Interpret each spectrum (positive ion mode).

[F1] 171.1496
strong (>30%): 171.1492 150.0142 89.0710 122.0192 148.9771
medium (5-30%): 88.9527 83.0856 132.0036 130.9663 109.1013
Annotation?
Best ion formula, uncertain: C9H19N2O+. This spectrum alone may not be enough to confirm it. RT 246 s.

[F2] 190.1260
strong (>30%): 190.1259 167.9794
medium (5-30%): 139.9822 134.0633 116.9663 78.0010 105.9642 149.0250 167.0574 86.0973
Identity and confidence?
Best ion formula, uncertain: C9H20NOS+. RT 249 s.

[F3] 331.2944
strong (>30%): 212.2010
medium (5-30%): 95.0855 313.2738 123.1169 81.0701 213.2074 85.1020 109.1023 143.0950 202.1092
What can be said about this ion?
Likely formula C18H39N2O3 ([M]+, ion C18H39N2O3+). A better scan would help confirm this. RT 251 s.
Peaks: 81.0701 = C6H9+; 85.1020 = C6H13+; 95.0855 = C7H11+; 212.2010 = C13H26NO+ (loss of C5H13NO2)
Possible structures for C18H39N2O3 [M]+ (probability): CCCCCCCCCC(=O)NCCC[N+](C)(C)CC(O)CO 0.41; something else 0.59

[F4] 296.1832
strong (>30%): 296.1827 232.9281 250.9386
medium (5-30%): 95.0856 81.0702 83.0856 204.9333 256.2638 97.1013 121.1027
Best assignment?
Best ion formula, uncertain: C14H27NNaO4+. Another ion of the same compound would help confirm this. RT 251 s.

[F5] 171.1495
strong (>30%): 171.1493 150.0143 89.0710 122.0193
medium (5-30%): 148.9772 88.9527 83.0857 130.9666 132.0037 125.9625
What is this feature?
Best ion formula, uncertain: C9H19N2O+. This spectrum alone may not be enough to confirm it. RT 252 s.

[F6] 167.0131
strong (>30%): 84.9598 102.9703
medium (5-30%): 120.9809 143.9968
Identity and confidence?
Likely inorganic or metal-containing ion. RT 252 s.

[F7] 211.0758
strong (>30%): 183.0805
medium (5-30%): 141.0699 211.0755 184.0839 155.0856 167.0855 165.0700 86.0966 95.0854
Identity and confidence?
Best ion formula, uncertain: C14H11O2+. RT 252 s.
Peaks: 141.0699 = C11H9+ (loss of C3H2O2); 155.0856 = C12H11+ (loss of C2O2); 165.0700 = C13H9+ (loss of CH2O2); 167.0855 = C13H11+ (loss of CO2); 183.0805 = C13H11O+ (loss of CO); 211.0755 = C14H11O2+ (precursor)

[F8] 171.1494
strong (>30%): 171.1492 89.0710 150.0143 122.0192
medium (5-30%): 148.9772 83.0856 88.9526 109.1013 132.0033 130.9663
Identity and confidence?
Best ion formula, uncertain: C9H19N2O+. This spectrum alone may not be enough to confirm it. RT 258 s.

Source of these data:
Organisms in the study include: Homo sapiens, Propionibacterium acnes
MS platform: Q Exactive
Study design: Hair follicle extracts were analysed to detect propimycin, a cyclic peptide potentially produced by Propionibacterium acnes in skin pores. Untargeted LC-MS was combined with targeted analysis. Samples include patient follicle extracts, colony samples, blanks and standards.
Preparation in this study: Hair follicle extracts analysed by LC-MS/MS on a Q Exactive (untargeted); targeted detection on a triple quadrupole.
Study: hair follicles propimycin detection
Keywords: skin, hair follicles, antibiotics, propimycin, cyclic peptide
